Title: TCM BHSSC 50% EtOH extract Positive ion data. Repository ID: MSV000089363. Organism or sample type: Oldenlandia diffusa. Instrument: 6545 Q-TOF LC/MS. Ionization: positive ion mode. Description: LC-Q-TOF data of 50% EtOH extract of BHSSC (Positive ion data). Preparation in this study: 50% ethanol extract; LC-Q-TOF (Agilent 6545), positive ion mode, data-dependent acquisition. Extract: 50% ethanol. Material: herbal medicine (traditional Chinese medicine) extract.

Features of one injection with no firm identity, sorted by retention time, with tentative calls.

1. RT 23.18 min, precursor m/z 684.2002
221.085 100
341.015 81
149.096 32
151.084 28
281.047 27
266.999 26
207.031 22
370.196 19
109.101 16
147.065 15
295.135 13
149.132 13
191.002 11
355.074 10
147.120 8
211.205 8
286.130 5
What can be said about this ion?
Reads as siloxane background ion. This scan alone may not settle the call.

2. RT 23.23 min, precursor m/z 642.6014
264.266 100 C18H34N+
282.277 64 C18H36NO+
252.266 30 C17H34N+
300.290 22 C18H38NO2+
151.148 19 C11H19+
223.094 18
188.992 17
131.086 17 C10H11+
109.100 16 C8H13+
567.293 12
318.296 12
606.586 5
110.071 4
Identity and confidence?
Tentative composition C39H80NO5+.

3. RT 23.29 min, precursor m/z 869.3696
119.084 100 C9H11+
142.131 18
260.207 12
277.158 11 C20H21O+
673.245 8
341.130 8
515.134 8
263.082 8
395.236 4
555.162 3
443.349 3
633.223 3
487.087 3
345.170 3
157.100 2
Which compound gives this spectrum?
Tentative composition C53H59O7P2+.

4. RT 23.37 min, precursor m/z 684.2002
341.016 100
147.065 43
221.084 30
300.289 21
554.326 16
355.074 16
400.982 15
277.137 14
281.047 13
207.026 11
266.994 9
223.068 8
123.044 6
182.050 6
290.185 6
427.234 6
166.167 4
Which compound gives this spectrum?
Reads as siloxane background ion.

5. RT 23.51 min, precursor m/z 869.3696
119.085 100 C9H11+
395.230 23 C22H36O4P+
633.214 19
333.125 12
341.130 10
277.159 8 C20H21O+
345.124 8
263.081 7
869.365 6 C53H59O7P2+ precursor
673.245 4
791.344 3
Which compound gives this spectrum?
Tentative composition C53H59O7P2+.

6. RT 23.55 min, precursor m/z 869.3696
119.084 100 C9H11+
341.130 20
277.155 15 C13H26O4P+
143.085 14 C11H11+
673.245 13
539.175 12
129.067 12
869.375 11 C53H59O7P2+ precursor
215.045 9 C9H12O4P+
751.291 9
633.214 8
275.081 7
171.115 7
261.184 7 C17H25O2+
333.119 7 C11H27O7P2+
381.163 6
263.087 4
791.334 3
Which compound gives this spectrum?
Likely formula C53H58O7P2 ([M+H]+, ion C53H59O7P2+). This scan alone may not settle the call.
Structure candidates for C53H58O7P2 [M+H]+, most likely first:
- CC(C)(c1ccccc1)c1ccc(OP2OCC3(CO2)COP(=O)(Oc2ccc(C(C)(C)c4ccccc4)cc2C(C)(C)c2ccccc2)OC3)c(C(C)(C)c2ccccc2)c1 (in silico): 0.11
- not listed: 0.89

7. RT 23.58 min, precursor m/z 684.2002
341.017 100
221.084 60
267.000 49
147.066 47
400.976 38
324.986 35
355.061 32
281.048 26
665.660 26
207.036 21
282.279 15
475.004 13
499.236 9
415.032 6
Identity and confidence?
Reads as siloxane background ion.

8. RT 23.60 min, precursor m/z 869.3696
119.085 100 C9H11+
555.171 16
263.082 16
341.130 14
633.214 14
223.053 13
733.319 11
121.099 11 C9H13+
157.100 11 C12H13+
448.383 11
673.246 10
111.045 10 C6H7O2+
365.230 9
277.157 9
241.064 9
869.365 8 C53H59O7P2+ precursor
791.325 7 C47H53O7P2+ (C6H6 lost)
459.205 6
209.135 5
595.199 4
Identity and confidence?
Likely formula C53H58O7P2 ([M+H]+, ion C53H59O7P2+).
Structure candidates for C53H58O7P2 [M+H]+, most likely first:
- CC(C)(c1ccccc1)c1ccc(OP2OCC3(CO2)COP(=O)(Oc2ccc(C(C)(C)c4ccccc4)cc2C(C)(C)c2ccccc2)OC3)c(C(C)(C)c2ccccc2)c1 (in silico): 0.15
- not listed: 0.85
